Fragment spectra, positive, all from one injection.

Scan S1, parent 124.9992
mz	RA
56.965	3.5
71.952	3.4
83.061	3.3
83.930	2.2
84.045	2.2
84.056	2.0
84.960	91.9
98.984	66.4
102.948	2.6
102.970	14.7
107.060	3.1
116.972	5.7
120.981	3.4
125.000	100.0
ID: Reads as inorganic or metal-containing ion. Confidence 0.80. Eluted at 373 s.

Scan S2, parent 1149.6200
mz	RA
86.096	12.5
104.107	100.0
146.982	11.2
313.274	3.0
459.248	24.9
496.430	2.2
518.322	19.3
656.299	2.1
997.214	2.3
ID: Small ions: 104.107 C5H14NO+, 86.096 C5H12N+. Formula: undetermined. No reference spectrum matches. Eluted at 375 s.

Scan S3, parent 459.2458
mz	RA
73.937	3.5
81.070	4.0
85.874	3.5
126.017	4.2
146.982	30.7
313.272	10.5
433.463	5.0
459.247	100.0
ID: Composition C21H41NaO7P+; not identified further. A better scan would help confirm this. Confidence 0.94. Eluted at 375 s.
Peak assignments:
  459.247: precursor
  146.982: C2H5NaO4P+
  81.070: C6H9+

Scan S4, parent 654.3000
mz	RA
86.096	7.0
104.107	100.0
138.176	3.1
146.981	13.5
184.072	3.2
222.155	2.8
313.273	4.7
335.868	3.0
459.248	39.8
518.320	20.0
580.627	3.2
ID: Small ions: 104.107 C5H14NO+, 86.096 C5H12N+. Formula: undetermined. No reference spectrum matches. Eluted at 375 s.

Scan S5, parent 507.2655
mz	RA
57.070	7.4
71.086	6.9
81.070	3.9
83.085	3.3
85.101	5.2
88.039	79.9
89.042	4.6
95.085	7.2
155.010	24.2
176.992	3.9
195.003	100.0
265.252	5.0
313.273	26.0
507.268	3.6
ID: Small ions: 95.085 C7H11+, 88.039 C3H6NO2+, 85.101 C6H13+, 71.086 C5H11+. Formula: undetermined. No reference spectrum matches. Eluted at 376 s.

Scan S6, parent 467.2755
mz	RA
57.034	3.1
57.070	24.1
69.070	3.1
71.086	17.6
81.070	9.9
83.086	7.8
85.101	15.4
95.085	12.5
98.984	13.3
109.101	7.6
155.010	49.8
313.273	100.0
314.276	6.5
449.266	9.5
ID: Ion formula probably C22H44O8P+. Confidence 0.68. Eluted at 376 s.
Peak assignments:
  449.266: C22H42O7P+
  313.273: C19H37O3+
  155.010: C3H8O5P+
  109.101: C8H13+
  98.984: H4O4P+
  95.085: C7H11+
  85.101: C6H13+
  83.086: C6H11+
  81.070: C6H9+
  71.086: C5H11+
  57.070: C4H9+

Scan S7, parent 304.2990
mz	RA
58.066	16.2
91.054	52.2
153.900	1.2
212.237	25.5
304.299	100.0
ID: Likely Benzododecinium, CCCCCCCCCCCC[N+](C)(C)Cc1ccccc1 or a close isomer (C21H38N, [M]+). Confidence 0.76. Eluted at 377 s.
Peak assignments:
  304.299: precursor
  212.237: C14H30N+
  91.054: C7H7+
  58.066: C3H8N+
Chance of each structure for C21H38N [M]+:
  Benzododecinium, CCCCCCCCCCCC[N+](C)(C)Cc1ccccc1, p=0.76
  none of these, p=0.24

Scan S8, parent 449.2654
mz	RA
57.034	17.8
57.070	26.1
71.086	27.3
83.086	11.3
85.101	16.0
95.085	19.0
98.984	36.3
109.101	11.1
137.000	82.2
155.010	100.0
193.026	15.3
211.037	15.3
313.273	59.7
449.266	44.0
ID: Ion formula probably C24H42KO5+. Another ion of the same compound would help confirm this. Confidence 0.52. Eluted at 377 s.
Peak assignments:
  449.266: precursor
  313.273: C19H37O3+
  211.037: C8H12KO4+
  193.026: C8H10KO3+
  155.010: C5H8KO3+
  137.000: C5H6KO2+
  109.101: C8H13+
  98.984: C2H4KO2+
  95.085: C7H11+
  85.101: C6H13+
  83.086: C6H11+
  71.086: C5H11+
  57.070: C4H9+
  57.034: C3H5O+

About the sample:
Source: Mus musculus
Mass spectrometer: Q Exactive
Preparation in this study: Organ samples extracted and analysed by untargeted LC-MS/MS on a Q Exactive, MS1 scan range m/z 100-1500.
Sample metadata: sex: female; material: lung
Dataset: ABX 3D Mouse Plates 22-28
Tags: 3DMouse
